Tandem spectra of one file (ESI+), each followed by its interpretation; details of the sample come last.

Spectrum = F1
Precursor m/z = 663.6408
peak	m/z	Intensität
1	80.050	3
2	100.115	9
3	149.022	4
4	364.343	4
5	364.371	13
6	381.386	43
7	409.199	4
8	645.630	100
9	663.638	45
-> Ion C42H83N2O3+, likely [M+H]+ of C42H82N2O3; structure open. Class: Fatty Acyls. Confidence 0.75. Elutes at 795 s.
Candidates, with the chance of each: CCCCCCC(O)CCCCCCCCCCC(=O)NCCCCCCNC(=O)CCCCCCCCCCC(O)CCCCCC as [M+H-H2O]+: 6%; CCCCCCCCC=CCCCCCCCC(=O)NCCCCCCNC(=O)CCCCCCCCCCC(O)CCCCCC as [M+H]+ (in silico): 6%; not listed: 88%
Fragment ions: m/z 663.638 precursor; m/z 645.630 C42H81N2O2+; m/z 381.386 C24H49N2O+

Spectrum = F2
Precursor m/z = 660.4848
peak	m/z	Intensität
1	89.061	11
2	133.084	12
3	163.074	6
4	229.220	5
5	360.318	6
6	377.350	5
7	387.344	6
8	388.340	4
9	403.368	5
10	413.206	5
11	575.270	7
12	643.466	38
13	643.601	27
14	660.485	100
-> By mass alone: 89.061 C4H9O2+. Commonly read as 89.061 (polyethylene glycol unit), though other structures fit. Formula: undetermined. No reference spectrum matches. Elutes at 804 s.

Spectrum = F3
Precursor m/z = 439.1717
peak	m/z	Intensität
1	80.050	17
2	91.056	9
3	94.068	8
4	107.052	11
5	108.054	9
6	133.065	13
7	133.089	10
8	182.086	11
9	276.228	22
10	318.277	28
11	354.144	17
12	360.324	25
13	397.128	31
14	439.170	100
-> By mass alone: 80.050 C5H6N+. Formula: undetermined. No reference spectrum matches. Elutes at 811 s.

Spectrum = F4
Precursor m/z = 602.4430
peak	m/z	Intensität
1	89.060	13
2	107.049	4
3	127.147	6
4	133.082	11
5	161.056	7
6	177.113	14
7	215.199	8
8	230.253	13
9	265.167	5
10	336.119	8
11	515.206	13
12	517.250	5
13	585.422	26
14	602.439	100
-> By mass alone: 127.147 C9H19+, 89.060 C4H9O2+. Commonly read as 89.060 (polyethylene glycol unit), though other structures fit. Formula: undetermined. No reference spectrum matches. Elutes at 823 s.

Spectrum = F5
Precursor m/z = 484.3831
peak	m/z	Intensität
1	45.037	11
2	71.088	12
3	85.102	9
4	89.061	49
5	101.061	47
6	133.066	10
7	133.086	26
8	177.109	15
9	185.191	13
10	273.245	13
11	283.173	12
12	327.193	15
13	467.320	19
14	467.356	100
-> Tentative composition C24H54NO8+. Confidence 0.58. Elutes at 825 s.
Candidates for C24H50O8 [M+NH4]+, with the chance of each: CCCCCCCCCCOCCOCCOCCOCCOCCOCCOCCO: 38%; not listed: 62%
Fragment ions: m/z 467.356 C24H51O8+; m/z 133.086 C6H13O3+; m/z 133.066 C9H9O+; m/z 101.061 C5H9O2+; m/z 89.061 C4H9O2+; m/z 85.102 C6H13+

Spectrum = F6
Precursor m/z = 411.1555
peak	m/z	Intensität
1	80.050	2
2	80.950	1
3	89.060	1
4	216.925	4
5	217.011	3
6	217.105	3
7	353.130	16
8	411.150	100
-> By mass alone: 89.060 C4H9O2+, 80.050 C5H6N+. Formula: undetermined. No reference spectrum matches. Elutes at 840 s.

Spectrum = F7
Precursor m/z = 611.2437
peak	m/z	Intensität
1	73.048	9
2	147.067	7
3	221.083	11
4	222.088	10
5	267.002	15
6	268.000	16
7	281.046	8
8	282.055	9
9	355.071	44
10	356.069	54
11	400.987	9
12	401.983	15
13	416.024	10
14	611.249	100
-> Likely siloxane background ion. Confidence 0.95. Elutes at 844 s.

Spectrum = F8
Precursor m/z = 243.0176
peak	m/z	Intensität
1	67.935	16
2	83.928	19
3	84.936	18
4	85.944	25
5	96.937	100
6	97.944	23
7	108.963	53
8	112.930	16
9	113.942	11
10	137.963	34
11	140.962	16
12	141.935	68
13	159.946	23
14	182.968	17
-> Likely inorganic or metal-containing ion. Confidence 0.80. Elutes at 847 s.

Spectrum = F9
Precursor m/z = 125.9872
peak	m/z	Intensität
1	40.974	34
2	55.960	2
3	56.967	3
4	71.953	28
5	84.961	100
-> Likely inorganic or metal-containing ion. Confidence 0.80. Elutes at 848 s.

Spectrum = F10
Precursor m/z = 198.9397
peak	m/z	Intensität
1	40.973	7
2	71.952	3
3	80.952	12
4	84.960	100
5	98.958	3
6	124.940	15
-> Likely inorganic or metal-containing ion. Confidence 0.80. Elutes at 848 s.

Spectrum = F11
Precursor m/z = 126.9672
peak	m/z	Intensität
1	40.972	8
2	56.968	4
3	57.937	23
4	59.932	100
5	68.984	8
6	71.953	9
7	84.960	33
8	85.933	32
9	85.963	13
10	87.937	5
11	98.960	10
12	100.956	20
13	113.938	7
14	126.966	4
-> Likely inorganic or metal-containing ion. Confidence 0.80. Elutes at 849 s.

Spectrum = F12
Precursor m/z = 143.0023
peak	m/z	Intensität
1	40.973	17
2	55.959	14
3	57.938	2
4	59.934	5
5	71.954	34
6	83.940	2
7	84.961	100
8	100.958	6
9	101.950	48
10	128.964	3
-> Likely inorganic or metal-containing ion. Confidence 0.80. Elutes at 849 s.

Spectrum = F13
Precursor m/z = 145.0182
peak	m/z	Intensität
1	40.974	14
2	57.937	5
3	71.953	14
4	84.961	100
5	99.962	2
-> Likely inorganic or metal-containing ion. Confidence 0.80. Elutes at 849 s.

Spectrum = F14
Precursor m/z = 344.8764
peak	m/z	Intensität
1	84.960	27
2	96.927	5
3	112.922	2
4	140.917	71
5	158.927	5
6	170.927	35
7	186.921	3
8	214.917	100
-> Likely inorganic or metal-containing ion. Confidence 0.80. Elutes at 849 s.

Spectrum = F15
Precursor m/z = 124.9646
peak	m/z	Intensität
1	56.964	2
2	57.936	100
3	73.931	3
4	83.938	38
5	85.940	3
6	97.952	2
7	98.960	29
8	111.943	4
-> Likely inorganic or metal-containing ion. Confidence 0.80. Elutes at 849 s.

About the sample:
Source given for the study: unidentified soil organisms
Instrument: TripleTOF 5600
Sample: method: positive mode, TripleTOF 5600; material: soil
Study: Nitrogen deposition soil samples
